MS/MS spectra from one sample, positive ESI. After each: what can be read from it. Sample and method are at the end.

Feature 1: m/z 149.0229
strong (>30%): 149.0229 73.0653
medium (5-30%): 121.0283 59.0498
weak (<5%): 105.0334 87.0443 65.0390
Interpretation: Composition C8H5O3+; not identified further. A better scan would help confirm this. Observed at 9.8 min.

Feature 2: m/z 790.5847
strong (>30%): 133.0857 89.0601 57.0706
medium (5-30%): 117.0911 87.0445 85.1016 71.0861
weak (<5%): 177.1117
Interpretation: Likely formula C39H80O14 ([M+NH4]+, ion C39H84NO14+). Estimated probability 0.88. Observed at 9.9 min.
Candidates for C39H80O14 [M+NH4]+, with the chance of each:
CCCCCCCCCCCCCOCCOCCOCCOCCOCCOCCOCCOCCOCCOCCOCCOCCOCCO 0.26
CC(C)CCCCCCCCCCOCCOCCOCCOCCOCCOCCOCCOCCOCCOCCOCCOCCOCCO 0.05
none of these 0.69
Peak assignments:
57.0706: C4H9+
71.0861: C5H11+
85.1016: C6H13+
87.0445: C4H7O2+
89.0601: C4H9O2+
117.0911: C6H13O2+
133.0857: C6H13O3+
177.1117: C8H17O4+

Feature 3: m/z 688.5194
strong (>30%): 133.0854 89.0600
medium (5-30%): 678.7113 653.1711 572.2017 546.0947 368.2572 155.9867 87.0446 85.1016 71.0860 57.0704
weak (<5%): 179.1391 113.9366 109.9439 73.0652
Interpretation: [M+NH4]+ of C34H70O12; a weak lead is CCCCCCCCCCCCOCCOCCOCCOCCOCCOCCOCCOCCOCCOCCOCCO or something close to it. Likely class: Organooxygen compounds. Estimated probability 0.54. Observed at 9.9 min.
Candidates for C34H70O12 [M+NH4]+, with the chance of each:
CCCCCCCCCCCCOCCOCCOCCOCCOCCOCCOCCOCCOCCOCCOCCO 0.54
none of these 0.46
Peak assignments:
57.0704: C4H9+
71.0860: C5H11+
73.0652: C4H9O+
85.1016: C6H13+
87.0446: C4H7O2+
89.0600: C4H9O2+
133.0854: C6H13O3+
368.2572: C24H34NO2+

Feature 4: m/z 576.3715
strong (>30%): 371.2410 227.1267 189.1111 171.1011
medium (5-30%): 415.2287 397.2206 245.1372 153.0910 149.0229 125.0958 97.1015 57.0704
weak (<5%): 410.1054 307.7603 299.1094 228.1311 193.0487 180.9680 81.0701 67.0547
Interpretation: Tentative composition C29H54NO10+. Observed at 10.0 min.
Peak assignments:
57.0704: C4H9+
67.0547: C5H7+
81.0701: C6H9+
97.1015: C7H13+
125.0958: C8H13O+
149.0229: C8H5O3+
153.0910: C9H13O2+
171.1011: C9H15O3+
189.1111: C9H17O4+
193.0487: C10H9O4+
227.1267: C12H19O4+
245.1372: C12H21O5+
371.2410: C20H35O6+

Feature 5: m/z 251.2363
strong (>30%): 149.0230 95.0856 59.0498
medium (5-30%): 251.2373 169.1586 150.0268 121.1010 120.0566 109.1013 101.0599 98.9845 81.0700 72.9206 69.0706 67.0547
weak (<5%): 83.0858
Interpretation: Tentative composition C17H31O+. Observed at 10.3 min.

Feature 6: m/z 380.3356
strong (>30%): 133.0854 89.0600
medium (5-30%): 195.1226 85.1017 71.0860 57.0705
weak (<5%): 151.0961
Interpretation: [M+NH4]+ of C20H42O5; probably 3,6,9,12-Tetraoxatetracosan-1-ol, CCCCCCCCCCCCOCCOCCOCCOCCO or a near isomer. Likely class: Organooxygen compounds. Estimated probability 0.80. Observed at 10.3 min.
Candidates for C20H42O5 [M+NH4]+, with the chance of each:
3,6,9,12-Tetraoxatetracosan-1-ol, CCCCCCCCCCCCOCCOCCOCCOCCO 0.80
2-[2-[2-[2-(5-methylundecoxy)ethoxy]ethoxy]ethoxy]ethanol, CCCCCCC(C)CCCCOCCOCCOCCOCCO 0.05
none of these 0.15
Peak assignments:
57.0705: C4H9+
71.0860: C5H11+
85.1017: C6H13+
151.0961: C6H15O4+
195.1226: C8H19O5+

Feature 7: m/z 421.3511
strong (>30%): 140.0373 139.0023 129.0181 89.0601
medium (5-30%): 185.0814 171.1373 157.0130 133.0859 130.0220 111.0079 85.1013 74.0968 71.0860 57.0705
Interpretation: Composition C23H49O6+; not identified further. Another ion of the same compound would help confirm this. Observed at 10.4 min.

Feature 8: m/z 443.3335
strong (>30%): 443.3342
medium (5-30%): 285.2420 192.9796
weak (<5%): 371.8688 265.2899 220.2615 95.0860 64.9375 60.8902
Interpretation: Composition C23H48NaO6+; not identified further. Another ion of the same compound would help confirm this. Observed at 10.4 min.

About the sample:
The study covers: Bacteria, Fungi
Acquired on: Q Exactive Plus
Study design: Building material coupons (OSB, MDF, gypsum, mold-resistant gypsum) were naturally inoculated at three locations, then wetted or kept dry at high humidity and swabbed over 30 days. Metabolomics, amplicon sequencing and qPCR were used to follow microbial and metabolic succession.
Material: building material coupon swab
Setting: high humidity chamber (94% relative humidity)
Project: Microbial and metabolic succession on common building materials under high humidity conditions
